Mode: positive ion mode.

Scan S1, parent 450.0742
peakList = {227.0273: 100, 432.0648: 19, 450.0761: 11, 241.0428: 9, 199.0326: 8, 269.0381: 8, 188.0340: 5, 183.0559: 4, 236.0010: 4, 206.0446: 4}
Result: Mass differences fit H2O to 432.0648. Retention 5.7 min.

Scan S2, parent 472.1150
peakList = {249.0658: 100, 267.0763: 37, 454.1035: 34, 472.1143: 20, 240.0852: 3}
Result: Formula candidates: C21H24NNaO8P+ (score 0.10, explains 77%). Retention 6.3 min.

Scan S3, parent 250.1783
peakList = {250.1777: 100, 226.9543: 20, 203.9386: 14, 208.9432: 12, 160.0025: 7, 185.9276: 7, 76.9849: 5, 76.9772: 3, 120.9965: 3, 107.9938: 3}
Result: Reads as inorganic or metal-containing ion. Confidence 0.80. Retention 5.9 min.

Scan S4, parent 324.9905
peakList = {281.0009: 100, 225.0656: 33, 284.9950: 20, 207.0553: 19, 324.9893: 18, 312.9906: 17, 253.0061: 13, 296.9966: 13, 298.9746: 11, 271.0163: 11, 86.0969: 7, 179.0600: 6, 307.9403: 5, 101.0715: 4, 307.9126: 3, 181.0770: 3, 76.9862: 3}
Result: Mass differences fit CO to 296.9966, CO2 to 281.0009. Retention 5.5 min.

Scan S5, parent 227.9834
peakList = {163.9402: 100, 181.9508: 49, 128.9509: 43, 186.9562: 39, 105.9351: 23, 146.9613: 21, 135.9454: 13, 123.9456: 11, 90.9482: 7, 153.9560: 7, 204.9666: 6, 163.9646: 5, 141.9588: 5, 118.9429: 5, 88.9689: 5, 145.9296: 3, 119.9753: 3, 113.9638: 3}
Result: Reads as inorganic or metal-containing ion. Confidence 0.80. Retention 5.3 min.

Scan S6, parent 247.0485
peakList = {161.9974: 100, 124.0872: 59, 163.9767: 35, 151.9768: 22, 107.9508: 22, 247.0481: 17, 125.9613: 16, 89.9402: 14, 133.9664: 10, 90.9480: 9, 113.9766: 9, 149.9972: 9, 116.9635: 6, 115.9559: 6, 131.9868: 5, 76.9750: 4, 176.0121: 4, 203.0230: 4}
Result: Reads as inorganic or metal-containing ion. Confidence 0.80. Retention 5.4 min.

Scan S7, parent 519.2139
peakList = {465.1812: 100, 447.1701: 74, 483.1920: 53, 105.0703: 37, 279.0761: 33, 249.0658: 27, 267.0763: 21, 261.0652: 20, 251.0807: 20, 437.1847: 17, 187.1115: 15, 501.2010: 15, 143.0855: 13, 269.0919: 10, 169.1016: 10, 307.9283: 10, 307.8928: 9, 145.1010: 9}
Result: Not annotated. Retention 6.2 min.

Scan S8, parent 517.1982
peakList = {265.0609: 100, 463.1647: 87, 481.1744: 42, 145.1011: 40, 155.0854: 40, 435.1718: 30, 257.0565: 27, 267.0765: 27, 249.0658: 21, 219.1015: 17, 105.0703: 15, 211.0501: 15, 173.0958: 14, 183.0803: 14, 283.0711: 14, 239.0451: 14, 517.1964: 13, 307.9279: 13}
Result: Unassigned. Retention 6.3 min.

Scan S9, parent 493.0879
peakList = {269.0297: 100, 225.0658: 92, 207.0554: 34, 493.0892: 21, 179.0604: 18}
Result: Formula candidates: C24H17N2O10+ (score 0.37, explains 92%). Retention 5.5 min.

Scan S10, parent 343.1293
peakList = {311.1025: 100, 293.0919: (85, "C17H13N2O3+ (loss of CH6O2)"), 261.0658: (33, "C16H9N2O2+ (loss of C2H10O3)"), 279.0763: 18, 75.0447: (5, "C3H7O2+"), 95.0165: 4, 205.0761: 4}
Result: Best ion formula, uncertain: C18H19N2O5+. Confidence 0.65. Retention 6.4 min.

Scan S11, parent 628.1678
peakList = {225.0659: (100, "C13H9N2O2+"), 404.1087: 65, 188.0342: (36, "C10H6NO3+"), 207.0553: (22, "C13H7N2O+"), 259.0711: (21, "C11H9N5O3+•"), 229.0609: (20, "C12H9N2O3+"), 374.0997: (7, "C17H16N3O7+"), 178.0491: 5, 358.1031: 4, 146.0454: 4, 201.0664: 4, 231.0771: 3, 356.0878: 3, 125.0714: 3}
Result: Best ion formula, uncertain: C31H26N5O10+. Confidence 0.58. Retention 6.0 min.

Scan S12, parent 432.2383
peakList = {105.0702: (100, "C8H9+"), 121.0650: (30, "C8H9O+"), 289.0970: 28, 317.0924: 15, 307.8693: 6, 147.0648: (6, "C6H11O4+"), 307.9135: 6, 271.0861: 5, 129.0543: 4, 307.9431: 4, 83.0499: 4, 267.1227: 4, 76.9795: 3, 111.0444: 3, 93.0706: 3}
Result: Best ion formula, uncertain: C24H34NO6+. Confidence 0.85. Retention 6.1 min.

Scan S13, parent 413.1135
peakList = {413.1132: (100, "C24H17N2O5+ (precursor)"), 249.0658: (82, "C15H9N2O2+"), 267.0763: (22, "C15H11N2O3+"), 395.1026: (8, "C24H15N2O4+ (loss of H2O)"), 133.0285: (3, "C8H5O2+")}
Result: C24H17N2O5+; most likely C24H16N2O5 as [M+H]+. No structure assigned. Confidence 0.89. Retention 6.2 min.

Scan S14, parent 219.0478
peakList = {95.0497: (100, "C6H7O+"), 141.0005: (79, "C6H5O2S+ (loss of C6H6)"), 219.0475: (60, "C12H11O2S+ (precursor)"), 187.0190: 17, 105.0452: 15, 125.0058: (14, "C6H5OS+ (loss of C6H6O)"), 113.9639: 14, 77.0391: (13, "C6H5+"), 176.0123: 9, 175.0126: 8, 182.9738: 7, 155.9748: 6, 178.0140: 5, 200.9844: 4, 150.9844: 4, 131.9745: 3}
Result: Tentatively Diphenylsulfone, O=S(=O)(c1ccccc1)c1ccccc1 (C12H10O2S, [M+H]+). The call may need more than this one scan. Confidence 0.51. Retention 6.1 min.
Possible structures for C12H10O2S [M+H]+ (probability): Diphenylsulfone, O=S(=O)(c1ccccc1)c1ccccc1 (51%) | something else (49%)

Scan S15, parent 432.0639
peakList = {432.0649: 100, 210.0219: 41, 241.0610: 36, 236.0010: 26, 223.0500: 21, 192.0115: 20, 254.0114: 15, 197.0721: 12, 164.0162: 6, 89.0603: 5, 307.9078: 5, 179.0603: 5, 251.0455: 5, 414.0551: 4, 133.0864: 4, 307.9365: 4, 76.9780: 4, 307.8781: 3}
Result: Mass differences fit H2O to 414.0551. Retention 5.4 min.

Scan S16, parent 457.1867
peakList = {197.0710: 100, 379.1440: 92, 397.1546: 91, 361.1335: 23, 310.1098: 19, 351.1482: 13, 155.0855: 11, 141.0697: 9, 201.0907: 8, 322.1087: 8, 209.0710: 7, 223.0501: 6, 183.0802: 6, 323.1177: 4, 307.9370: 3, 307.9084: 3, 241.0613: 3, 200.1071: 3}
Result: Unknown. Retention 5.7 min.

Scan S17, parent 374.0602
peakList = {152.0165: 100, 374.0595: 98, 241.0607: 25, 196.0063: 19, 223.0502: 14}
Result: Formula candidates: C20H12N3O3S+ (score 0.44, explains 86%). Retention 6.2 min.

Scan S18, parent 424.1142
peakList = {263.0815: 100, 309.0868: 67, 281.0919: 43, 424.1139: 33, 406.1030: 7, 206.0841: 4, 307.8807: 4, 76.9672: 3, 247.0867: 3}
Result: C21H18N3O7+; most likely C21H17N3O7 as [M+H]+. No structure assigned. Retention 5.1 min.

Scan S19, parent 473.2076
peakList = {473.2067: (100, "C28H29N2O5+ (precursor)"), 239.0816: (100, "C14H11N2O2+"), 455.1964: (93, "C28H27N2O4+ (loss of H2O)"), 437.1865: (73, "C28H25N2O3+ (loss of 2 H2O)"), 240.0893: (44, "C14H12N2O2+•"), 105.0702: (36, "C8H9+"), 254.1055: (29, "C15H14N2O2+•"), 172.1155: 27, 145.1016: (21, "C11H13+"), 116.0537: 18, 155.0858: (16, "C12H11+"), 251.0828: (15, "C15H11N2O2+"), 307.9728: 13, 307.9400: 11, 169.1015: (11, "C13H13+"), 250.0703: 10, 165.0696: (9, "C13H9+"), 241.0966: 8}
Result: C28H29N2O5+; most likely C28H28N2O5 as [M+H]+. No structure assigned. Confidence 0.77. Retention 6.4 min.

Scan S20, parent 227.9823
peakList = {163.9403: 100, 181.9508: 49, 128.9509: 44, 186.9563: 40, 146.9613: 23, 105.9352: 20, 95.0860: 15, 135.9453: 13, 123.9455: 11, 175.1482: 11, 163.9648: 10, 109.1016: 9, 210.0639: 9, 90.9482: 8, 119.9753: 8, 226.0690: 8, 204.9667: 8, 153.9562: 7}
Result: Reads as inorganic or metal-containing ion. Confidence 0.80. Retention 5.9 min.

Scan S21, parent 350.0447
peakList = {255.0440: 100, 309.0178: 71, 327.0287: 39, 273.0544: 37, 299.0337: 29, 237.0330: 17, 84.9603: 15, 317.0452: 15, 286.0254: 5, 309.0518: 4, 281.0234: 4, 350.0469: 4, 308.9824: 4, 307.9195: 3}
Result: Reads as iron adduct ion (FeC15H18O6+). Confidence 0.65. Retention 5.7 min.

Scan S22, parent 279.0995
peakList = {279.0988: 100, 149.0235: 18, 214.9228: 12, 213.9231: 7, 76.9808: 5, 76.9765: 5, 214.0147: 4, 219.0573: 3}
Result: Composition C16H16NaO3+; not identified further. Another ion of the same compound would help confirm this. Retention 6.0 min.

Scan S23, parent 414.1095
peakList = {368.1029: (100, "C22H14N3O3+ (loss of CH2O2)"), 324.1129: 43, 414.1084: (32, "C23H16N3O5+ (precursor)"), 323.1052: (16, "C21H13N3O+•"), 322.0971: 5, 296.1181: (5, "C20H14N3+"), 396.0980: (4, "C23H14N3O4+ (loss of H2O)")}
Result: Best ion formula, uncertain: C23H16N3O5+. Confidence 0.75. Retention 5.9 min.
Possible structures for C23H15N3O5 [M+H]+ (probability): Cc1ccc2nc(C(C#N)=Cc3ccc(-c4cc(C(=O)O)cc(C(=O)O)c4)o3)[nH]c2c1 (6%) | O=C(O)c1cccc(-c2cc(-c3ccc(O)cc3)cc(-c3cccc(C(=O)O)n3)n2)n1 (4%) | something else (90%)

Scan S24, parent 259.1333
peakList = {199.1117: (100, "C14H15O+ (loss of C2H4O2)"), 181.1011: (17, "C14H13+ (loss of C2H6O3)"), 171.1167: (13, "C13H15+ (loss of C3H4O3)"), 129.0699: (12, "C10H9+"), 183.0804: (11, "C13H11O+ (loss of C3H8O2)"), 155.0854: (7, "C12H11+"), 201.0909: (6, "C13H13O2+ (loss of C3H6O)"), 195.1170: (5, "C15H15+ (loss of CH2O2 + H2O)"), 241.1219: 3}
Result: C16H19O3+; most likely C16H18O3 as [M+H]+. No structure assigned. Confidence 0.75. Retention 6.1 min.

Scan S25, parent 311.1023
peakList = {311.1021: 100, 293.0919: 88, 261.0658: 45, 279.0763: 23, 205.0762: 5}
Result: C17H15N2O4+; most likely C17H14N2O4 as [M+H]+. No structure assigned. Retention 6.0 min.

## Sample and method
Sample origin: Pseudomonas chlororaphis
Mass spectrometer: Q-Exactive
Strain: SMMP3
Dataset: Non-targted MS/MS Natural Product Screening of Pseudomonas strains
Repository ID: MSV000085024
